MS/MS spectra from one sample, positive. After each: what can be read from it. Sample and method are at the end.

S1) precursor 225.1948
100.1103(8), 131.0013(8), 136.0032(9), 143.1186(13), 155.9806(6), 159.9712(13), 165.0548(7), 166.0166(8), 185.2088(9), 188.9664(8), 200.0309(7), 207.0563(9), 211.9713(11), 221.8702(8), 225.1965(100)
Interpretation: Best ion formula, uncertain: C13H25N2O+. A better scan would help confirm this. Retention time: 273 s.

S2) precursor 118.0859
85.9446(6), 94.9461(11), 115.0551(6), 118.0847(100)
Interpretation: Best ion formula, uncertain: C5H12NO2+. Retention time: 337 s.

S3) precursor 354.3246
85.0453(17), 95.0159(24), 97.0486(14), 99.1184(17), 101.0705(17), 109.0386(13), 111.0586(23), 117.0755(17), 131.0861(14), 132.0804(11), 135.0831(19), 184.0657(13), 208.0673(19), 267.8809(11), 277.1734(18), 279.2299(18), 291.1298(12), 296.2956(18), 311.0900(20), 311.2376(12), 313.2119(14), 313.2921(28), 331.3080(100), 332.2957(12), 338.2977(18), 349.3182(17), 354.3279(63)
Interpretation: By mass alone: 132.0804 C9H10N+, 131.0861 C10H11+, 101.0705 C4H9N2O+. Formula: undetermined. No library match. Retention time: 403 s.

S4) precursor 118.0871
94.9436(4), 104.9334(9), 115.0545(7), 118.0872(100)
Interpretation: Best ion formula, uncertain: C5H12NO2+. Possibly formed in the source. Retention time: 420 s.

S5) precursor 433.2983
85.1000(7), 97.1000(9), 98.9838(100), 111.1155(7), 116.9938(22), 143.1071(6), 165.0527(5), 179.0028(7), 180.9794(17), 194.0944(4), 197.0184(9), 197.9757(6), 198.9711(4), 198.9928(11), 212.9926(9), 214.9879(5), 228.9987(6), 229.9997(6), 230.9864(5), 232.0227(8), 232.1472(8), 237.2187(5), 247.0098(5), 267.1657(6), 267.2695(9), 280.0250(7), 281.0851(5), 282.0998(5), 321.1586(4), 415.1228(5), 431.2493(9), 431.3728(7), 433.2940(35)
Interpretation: By mass alone: 143.1071 C8H15O2+, 97.1000 C7H13+, 85.1000 C6H13+. Formula: undetermined. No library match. Retention time: 508 s.

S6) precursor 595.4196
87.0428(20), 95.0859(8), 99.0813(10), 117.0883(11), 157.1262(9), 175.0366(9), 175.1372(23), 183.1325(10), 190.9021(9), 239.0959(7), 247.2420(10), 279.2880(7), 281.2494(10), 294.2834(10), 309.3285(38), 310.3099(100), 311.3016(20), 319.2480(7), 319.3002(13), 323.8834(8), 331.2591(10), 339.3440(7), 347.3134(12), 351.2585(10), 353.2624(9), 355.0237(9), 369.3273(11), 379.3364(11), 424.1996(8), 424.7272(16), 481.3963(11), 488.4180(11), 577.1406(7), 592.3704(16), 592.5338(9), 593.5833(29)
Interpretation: By mass alone: 95.0859 C7H11+, 87.0428 C4H7O2+. Formula: undetermined. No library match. Retention time: 512 s.

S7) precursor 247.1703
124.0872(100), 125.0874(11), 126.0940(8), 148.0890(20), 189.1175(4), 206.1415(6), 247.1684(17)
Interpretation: The ion at 124.0872 would be the monomer if this is a proton-bound dimer. Tentative formulas, best first: C16H23O2+ (score 0.28, explains 40%). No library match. Retention time: 514 s.

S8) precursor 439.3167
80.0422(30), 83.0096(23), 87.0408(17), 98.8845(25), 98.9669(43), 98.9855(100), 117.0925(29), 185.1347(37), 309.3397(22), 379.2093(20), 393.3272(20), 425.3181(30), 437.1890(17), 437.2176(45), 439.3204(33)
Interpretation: Best ion formula, uncertain: C27H44NaO3+. Another ion of the same compound would help confirm this. Retention time: 536 s.

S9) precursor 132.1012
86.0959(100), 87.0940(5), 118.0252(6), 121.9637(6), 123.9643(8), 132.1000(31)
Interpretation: Likely formula C6H13NO2 ([M+H]+, ion C6H14NO2+). Class: Carboxylic acids and derivatives. Retention time: 562 s.
Peak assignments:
  86.0959 C5H12N+ (loss of CH2O2)
Structure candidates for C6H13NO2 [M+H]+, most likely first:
  Isoleucine, CCC(C)C(N)C(=O)O, p=16%
  Leucine, CC(C)CC(N)C(=O)O, p=5%
  not listed, p=79%

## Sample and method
Acquired on: maXis
Study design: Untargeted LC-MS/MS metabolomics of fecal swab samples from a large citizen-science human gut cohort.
Run type: blank
Project: AmericanGut3K dataset
Tags: Fecal
Accession: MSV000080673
